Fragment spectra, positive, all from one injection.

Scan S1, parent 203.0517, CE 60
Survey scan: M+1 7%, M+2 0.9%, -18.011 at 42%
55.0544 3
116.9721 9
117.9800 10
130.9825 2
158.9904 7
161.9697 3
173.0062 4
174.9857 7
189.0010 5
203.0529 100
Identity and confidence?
Ion formula C6H12NaO6+; adduct and structure open. A better scan would help confirm this. RT 0.0 min.

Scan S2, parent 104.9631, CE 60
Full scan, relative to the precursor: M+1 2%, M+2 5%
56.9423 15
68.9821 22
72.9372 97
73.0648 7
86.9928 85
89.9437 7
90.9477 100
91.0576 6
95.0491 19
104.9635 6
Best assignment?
Reads as inorganic or metal-containing ion. Confidence 0.80. RT 0.1 min.

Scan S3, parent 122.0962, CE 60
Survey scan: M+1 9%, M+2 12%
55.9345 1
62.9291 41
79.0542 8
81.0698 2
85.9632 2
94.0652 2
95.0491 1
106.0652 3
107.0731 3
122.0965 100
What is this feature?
Ion formula C8H12N+; adduct and structure open. RT 0.1 min.

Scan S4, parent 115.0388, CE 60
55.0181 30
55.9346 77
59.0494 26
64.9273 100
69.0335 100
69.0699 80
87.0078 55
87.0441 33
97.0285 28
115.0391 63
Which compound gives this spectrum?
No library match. Formula: undetermined. Precursor loses CO to 87.0441, C2H4 to 87.0078, CH2O2 to 69.0335, C2H4O2 to 55.0181. Low-mass fragments fit 97.0285 C5H5O2+, 87.0441 C4H7O2+, 87.0078 C3H3O3+, 69.0335 C4H5O+, 59.0494 C3H7O+, 55.0181 C3H3O+. The spectrum may be mixed. RT 0.1 min.

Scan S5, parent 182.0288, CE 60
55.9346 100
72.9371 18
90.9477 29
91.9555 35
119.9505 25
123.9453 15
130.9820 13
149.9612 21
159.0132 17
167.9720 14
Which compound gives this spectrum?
Reads as inorganic or metal-containing ion. Confidence 0.80. The spectrum may be mixed. RT 0.2 min.

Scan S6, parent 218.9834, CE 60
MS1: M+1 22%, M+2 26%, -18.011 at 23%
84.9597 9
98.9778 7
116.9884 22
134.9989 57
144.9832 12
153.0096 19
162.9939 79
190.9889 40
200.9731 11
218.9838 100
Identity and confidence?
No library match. Formula: undetermined. Precursor loses H2O to 200.9731, CO to 190.9889, C2H2O3 to 144.9832. RT 0.4 min.

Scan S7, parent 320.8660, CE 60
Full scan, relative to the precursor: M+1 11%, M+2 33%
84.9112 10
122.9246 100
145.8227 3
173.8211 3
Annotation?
Reads as inorganic or metal-containing ion. Confidence 0.65. RT 0.5 min.

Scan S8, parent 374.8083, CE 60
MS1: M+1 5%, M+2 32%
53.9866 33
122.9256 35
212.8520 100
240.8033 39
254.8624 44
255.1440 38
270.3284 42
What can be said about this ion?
Reads as inorganic or metal-containing ion. Confidence 0.65. RT 0.5 min.

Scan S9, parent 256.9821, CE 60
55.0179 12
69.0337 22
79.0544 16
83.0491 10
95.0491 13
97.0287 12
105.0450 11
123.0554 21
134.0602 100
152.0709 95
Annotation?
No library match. Formula: undetermined. Low-mass fragments fit 55.0179 C3H3O+. RT 0.5 min.

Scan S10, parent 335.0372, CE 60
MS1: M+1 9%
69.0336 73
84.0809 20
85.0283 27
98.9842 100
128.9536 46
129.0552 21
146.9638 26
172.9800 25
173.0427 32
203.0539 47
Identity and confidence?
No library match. Formula: undetermined. Low-mass fragments fit 85.0283 C4H5O2+, 84.0809 C5H10N+, 69.0336 C4H5O+. Possible markers: 84.0809 (lysine or pipecolate immonium). RT 0.6 min.

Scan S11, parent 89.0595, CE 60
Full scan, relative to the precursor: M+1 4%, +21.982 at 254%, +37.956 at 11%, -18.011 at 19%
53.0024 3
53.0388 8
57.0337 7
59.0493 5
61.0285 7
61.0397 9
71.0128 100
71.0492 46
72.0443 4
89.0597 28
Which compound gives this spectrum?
C4H9O2+; most likely C4H8O2 as [M+H]+. No structure assigned. Much of the strong signal is not assigned to this ion. RT 0.6 min.

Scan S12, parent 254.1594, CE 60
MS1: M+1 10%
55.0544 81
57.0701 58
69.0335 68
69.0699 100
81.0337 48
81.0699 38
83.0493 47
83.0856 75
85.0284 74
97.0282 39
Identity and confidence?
Best ion formula, uncertain: C10H24NO6+. A better scan would help confirm this. Confidence 0.73. RT 0.6 min.
Peaks: 55.0544: C4H7+; 57.0701: C4H9+; 69.0335: C4H5O+; 69.0699: C5H9+; 81.0337: C5H5O+; 81.0699: C6H9+; 83.0493: C5H7O+; 83.0856: C6H11+; 85.0284: C4H5O2+; 97.0282: C5H5O2+

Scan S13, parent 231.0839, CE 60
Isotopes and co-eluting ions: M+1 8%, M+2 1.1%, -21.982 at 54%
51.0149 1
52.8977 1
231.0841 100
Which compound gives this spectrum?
Ion formula C8H16NaO6+; adduct and structure open. This ion alone may not settle the call. RT 0.7 min.

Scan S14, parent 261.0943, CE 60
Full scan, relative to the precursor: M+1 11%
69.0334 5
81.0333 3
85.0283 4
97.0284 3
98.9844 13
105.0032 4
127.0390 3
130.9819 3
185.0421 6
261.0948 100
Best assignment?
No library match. Formula: undetermined. Low-mass fragments fit 97.0284 C5H5O2+, 85.0283 C4H5O2+, 81.0333 C5H5O+, 69.0334 C4H5O+. RT 0.7 min.

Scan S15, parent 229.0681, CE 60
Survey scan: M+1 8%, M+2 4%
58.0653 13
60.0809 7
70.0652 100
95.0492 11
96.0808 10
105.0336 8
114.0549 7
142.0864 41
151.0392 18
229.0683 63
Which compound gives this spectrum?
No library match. Formula: undetermined. Low-mass fragments fit 70.0652 C4H8N+, 58.0653 C3H8N+. Possible markers: 70.0652 (proline immonium). RT 0.9 min.

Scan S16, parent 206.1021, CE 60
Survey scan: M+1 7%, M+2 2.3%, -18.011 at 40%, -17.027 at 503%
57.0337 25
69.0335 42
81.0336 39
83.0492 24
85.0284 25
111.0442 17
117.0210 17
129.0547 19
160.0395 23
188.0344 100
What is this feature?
C8H16NO5+; most likely C8H12O5 as [M+NH4]+. No structure assigned. Confidence 0.92. RT 0.9 min.
Candidates for C8H12O5 [M+NH4]+, with the chance of each: Isosorbide-2-acetate, CC(=O)OC1COC2C(O)COC12: 0.14; OC1COC2C1OCC21OCCO1: 0.04; none of these: 0.82
Peaks: 57.0337: C3H5O+; 69.0335: C4H5O+; 81.0336: C5H5O+; 83.0492: C5H7O+; 85.0284: C4H5O2+; 111.0442: C6H7O2+ loss of C2H9NO3; 129.0547: C6H9O3+ loss of C2H7NO2

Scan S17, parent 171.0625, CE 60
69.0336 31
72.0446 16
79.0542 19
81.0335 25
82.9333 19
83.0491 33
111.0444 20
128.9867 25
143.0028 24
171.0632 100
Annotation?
Ion formula C6H12NaO4+; adduct and structure open. This ion alone may not settle the call. The spectrum may be mixed. RT 0.9 min.

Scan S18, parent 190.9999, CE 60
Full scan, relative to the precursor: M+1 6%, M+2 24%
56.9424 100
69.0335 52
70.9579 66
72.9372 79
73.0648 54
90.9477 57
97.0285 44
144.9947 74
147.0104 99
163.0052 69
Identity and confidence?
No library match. Formula: undetermined. Precursor loses CO to 163.0052, CO2 to 147.0104, CH2O2 to 144.9947. Low-mass fragments fit 97.0285 C5H5O2+, 69.0335 C4H5O+. RT 1.0 min.

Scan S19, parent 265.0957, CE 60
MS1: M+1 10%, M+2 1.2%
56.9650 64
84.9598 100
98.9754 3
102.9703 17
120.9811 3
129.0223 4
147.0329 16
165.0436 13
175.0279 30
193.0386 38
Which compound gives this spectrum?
Reads as calcium adduct ion (CaC9H21O6+). Confidence 0.94. RT 1.0 min.

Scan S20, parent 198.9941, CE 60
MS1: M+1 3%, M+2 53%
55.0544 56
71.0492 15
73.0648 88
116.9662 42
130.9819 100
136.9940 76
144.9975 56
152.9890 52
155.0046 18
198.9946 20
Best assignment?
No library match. Formula: undetermined. Precursor loses CO2 to 155.0046, CH2O2 to 152.9890. RT 1.0 min.

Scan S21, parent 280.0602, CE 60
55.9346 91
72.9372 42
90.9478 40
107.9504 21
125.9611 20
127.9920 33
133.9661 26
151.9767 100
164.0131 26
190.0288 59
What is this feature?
Reads as inorganic or metal-containing ion. Confidence 0.80. RT 1.0 min.

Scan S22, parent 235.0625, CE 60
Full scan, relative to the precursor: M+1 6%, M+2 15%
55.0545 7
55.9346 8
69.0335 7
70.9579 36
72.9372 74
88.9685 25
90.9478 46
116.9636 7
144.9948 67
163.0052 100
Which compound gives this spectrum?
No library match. Formula: undetermined. Low-mass fragments fit 69.0335 C4H5O+, 55.0545 C4H7+. RT 1.0 min.

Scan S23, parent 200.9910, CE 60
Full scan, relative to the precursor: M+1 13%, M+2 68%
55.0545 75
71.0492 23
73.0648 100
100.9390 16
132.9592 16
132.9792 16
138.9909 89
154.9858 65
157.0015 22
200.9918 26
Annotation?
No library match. Formula: undetermined. Precursor loses CO2 to 157.0015, CH2O2 to 154.9858. RT 1.0 min.

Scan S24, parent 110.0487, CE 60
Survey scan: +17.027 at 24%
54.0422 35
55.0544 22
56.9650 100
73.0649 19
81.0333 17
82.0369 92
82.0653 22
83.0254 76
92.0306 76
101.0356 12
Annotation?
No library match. Formula: undetermined. Low-mass fragments fit 81.0333 C5H5O+. RT 1.0 min.

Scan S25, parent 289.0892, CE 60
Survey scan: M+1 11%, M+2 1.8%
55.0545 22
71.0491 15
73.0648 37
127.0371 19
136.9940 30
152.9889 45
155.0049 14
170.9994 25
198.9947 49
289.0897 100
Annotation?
Ion formula C10H18NaO8+; adduct and structure open. A better scan would help confirm this. RT 1.0 min.

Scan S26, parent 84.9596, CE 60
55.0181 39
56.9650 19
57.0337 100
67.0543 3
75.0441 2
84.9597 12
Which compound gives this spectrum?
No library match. Formula: undetermined. The spectrum may be mixed. RT 1.2 min.

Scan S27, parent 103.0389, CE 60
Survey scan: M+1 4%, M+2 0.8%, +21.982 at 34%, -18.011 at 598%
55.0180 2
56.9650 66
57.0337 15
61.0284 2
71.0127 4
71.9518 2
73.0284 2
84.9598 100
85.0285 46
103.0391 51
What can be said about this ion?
C4H7O3+; most likely C4H6O3 as [M+H]+. No structure assigned. Much of the strong signal is not assigned to this ion. RT 1.3 min.

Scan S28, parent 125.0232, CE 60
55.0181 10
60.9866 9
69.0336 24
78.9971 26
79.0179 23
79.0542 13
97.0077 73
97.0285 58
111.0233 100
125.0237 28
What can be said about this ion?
Best ion formula, uncertain: C6H5O3+. Much of the strong signal is not assigned to this ion. The spectrum may be mixed. RT 1.3 min.

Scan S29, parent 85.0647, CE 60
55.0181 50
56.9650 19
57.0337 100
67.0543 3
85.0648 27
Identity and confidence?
C5H9O+; most likely C5H8O as [M+H]+. No structure assigned. Confidence 0.71. The spectrum may be mixed. RT 1.4 min.
Peaks: 55.0181: C3H3O+ loss of C2H6; 57.0337: C3H5O+ loss of C2H4; 85.0648: C5H9O+ precursor

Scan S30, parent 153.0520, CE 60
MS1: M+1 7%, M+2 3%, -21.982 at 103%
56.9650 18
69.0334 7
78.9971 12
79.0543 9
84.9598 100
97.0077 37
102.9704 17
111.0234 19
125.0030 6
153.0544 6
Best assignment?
Ion formula C6H10NaO3+; adduct and structure open. This ion alone may not settle the call. Much of the strong signal is not assigned to this ion. RT 1.4 min.

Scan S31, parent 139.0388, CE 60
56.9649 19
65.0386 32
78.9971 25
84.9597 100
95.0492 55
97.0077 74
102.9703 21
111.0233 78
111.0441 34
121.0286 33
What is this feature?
Best ion formula, uncertain: C7H7O3+. Much of the strong signal is not assigned to this ion. The spectrum may be mixed. RT 1.5 min.

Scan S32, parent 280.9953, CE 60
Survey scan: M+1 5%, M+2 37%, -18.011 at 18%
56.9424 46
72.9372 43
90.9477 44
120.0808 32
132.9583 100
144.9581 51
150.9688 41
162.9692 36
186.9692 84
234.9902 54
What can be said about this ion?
Reads as inorganic or metal-containing ion. Confidence 0.80. RT 1.7 min.

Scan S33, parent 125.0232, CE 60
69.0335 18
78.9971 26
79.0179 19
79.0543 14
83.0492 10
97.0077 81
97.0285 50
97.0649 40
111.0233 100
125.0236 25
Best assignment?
Best ion formula, uncertain: C6H5O3+. Much of the strong signal is not assigned to this ion. The spectrum may be mixed. RT 1.8 min.

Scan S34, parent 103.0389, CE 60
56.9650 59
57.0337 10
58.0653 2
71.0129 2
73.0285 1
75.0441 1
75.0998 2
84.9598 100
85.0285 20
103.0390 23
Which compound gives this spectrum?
C4H7O3+; most likely C4H6O3 as [M+H]+. No structure assigned. Much of the strong signal is not assigned to this ion. The spectrum may be mixed. RT 2.3 min.

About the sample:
Mass spectrometer: Thermo Q Exactive Orbitrap
Method: positive mode, data-dependent top5 MS2
Run type: pooled QC
Run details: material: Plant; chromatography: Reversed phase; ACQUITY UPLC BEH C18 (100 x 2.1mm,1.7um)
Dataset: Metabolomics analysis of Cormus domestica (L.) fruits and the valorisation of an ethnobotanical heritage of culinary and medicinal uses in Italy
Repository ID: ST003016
